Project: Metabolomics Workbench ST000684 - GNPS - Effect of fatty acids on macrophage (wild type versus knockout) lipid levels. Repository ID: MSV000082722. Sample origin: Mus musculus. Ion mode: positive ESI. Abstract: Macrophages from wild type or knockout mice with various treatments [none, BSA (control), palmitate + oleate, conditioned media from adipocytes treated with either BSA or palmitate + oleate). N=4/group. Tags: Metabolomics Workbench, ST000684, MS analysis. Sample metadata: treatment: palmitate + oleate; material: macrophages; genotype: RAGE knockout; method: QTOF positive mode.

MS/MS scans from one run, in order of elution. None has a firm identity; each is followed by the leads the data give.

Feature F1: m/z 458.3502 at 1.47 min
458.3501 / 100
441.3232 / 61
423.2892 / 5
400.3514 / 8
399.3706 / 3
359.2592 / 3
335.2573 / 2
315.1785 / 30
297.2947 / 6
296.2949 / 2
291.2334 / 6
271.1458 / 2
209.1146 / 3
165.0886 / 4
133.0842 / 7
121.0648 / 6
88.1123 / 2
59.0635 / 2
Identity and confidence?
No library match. No formula scored well. Precursor loses NH3 to 441.3232. Small ions: 121.0648 C8H9O+.

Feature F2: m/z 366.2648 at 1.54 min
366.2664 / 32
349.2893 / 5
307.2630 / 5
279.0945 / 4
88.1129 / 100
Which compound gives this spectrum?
Tentative composition C21H36NO4+. Estimated probability 0.85.
Annotated peaks: 366.2664 precursor | 307.2630 C20H35O2+ loss of CHNO2 | 88.1129 C5H14N+

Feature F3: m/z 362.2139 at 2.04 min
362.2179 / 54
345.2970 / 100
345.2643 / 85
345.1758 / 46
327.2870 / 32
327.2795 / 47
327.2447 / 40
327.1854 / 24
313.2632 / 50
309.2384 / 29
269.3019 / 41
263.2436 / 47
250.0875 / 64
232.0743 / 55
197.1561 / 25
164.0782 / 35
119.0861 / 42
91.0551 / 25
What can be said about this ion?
Tentative composition C24H28NO2+. This spectrum alone may not be enough to confirm it.

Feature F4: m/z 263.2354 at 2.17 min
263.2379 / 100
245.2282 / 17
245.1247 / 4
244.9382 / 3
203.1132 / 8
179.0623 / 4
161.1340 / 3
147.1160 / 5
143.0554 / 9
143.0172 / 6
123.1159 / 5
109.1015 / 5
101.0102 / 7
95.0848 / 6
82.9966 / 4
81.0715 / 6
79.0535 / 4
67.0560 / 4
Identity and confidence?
Tentative composition C18H31O+.

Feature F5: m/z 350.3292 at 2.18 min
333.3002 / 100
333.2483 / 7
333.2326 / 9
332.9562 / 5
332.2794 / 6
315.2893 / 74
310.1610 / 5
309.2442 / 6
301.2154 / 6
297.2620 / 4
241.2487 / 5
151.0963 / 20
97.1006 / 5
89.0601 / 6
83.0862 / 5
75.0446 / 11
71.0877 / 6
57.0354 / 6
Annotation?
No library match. No formula scored well. Small ions: 97.1006 C7H13+, 89.0601 C4H9O2+, 75.0446 C3H7O2+.

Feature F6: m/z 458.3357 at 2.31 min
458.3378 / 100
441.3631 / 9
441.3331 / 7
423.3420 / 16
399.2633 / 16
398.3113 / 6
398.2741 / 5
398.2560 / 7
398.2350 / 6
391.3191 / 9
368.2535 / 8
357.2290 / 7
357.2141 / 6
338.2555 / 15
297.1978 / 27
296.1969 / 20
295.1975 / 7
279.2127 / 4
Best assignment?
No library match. No formula scored well. Precursor loses C3H9N to 399.2633.

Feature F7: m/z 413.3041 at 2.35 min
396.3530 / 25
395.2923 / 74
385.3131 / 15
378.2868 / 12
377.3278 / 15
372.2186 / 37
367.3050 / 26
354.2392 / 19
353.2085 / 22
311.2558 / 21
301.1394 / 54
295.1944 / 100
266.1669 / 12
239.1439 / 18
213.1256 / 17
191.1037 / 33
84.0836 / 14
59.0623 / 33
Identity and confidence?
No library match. No formula scored well. Precursor loses H2O to 395.2923, HCl to 377.3278.

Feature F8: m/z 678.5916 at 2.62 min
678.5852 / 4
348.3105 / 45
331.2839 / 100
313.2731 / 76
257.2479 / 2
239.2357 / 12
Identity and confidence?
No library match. Candidate ion formulas, none certain: C38H80NO8+ 0.09.
